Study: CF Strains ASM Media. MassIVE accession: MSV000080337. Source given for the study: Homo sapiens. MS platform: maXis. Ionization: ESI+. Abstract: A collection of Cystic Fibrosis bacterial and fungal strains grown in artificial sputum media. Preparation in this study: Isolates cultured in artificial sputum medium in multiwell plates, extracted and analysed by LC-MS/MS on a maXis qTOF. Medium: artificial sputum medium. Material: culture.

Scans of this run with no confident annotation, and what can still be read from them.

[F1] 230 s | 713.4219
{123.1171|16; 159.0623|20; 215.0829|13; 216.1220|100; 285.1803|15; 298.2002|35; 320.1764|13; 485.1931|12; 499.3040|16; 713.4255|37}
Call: By mass alone: 123.1171 C9H15+.

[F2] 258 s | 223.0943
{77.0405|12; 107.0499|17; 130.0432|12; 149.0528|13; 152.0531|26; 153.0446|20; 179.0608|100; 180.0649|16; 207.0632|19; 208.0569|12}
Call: No annotation.

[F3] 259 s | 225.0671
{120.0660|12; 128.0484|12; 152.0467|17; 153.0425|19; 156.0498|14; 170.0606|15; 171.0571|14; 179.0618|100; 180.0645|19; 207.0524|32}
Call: Tentatively phenazine-1-carboxylic acid, O=C(O)c1cccc2nc3ccccc3nc12 (C13H8N2O2, [M+H]+). Some main peaks are unassigned, so the spectrum may be mixed.

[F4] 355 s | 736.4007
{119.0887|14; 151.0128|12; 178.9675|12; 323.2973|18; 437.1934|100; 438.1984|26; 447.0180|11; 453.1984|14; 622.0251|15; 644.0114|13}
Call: Unassigned.

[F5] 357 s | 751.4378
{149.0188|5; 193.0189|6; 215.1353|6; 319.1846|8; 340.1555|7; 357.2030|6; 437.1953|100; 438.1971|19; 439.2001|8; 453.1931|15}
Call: Unknown.

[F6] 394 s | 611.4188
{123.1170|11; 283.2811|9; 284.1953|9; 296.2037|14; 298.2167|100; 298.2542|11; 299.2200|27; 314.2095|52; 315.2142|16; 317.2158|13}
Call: By mass alone: 123.1170 C9H15+.

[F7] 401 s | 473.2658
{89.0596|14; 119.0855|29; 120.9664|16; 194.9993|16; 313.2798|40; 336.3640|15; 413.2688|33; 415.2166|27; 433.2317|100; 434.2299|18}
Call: By mass alone: 119.0855 C9H11+, 89.0596 C4H9O2+.

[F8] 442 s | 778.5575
{216.0617|41 [C5H15NO6P+]; 319.2305|22; 341.3067|100 [C21H41O3+]; 341.3618|23; 342.3069|36; 461.2559|21; 463.2167|20; 481.2310|41; 482.3222|98 [C23H49NO7P+]; 693.9808|23}
Call: Best ion formula, uncertain: C41H81NO10P+.
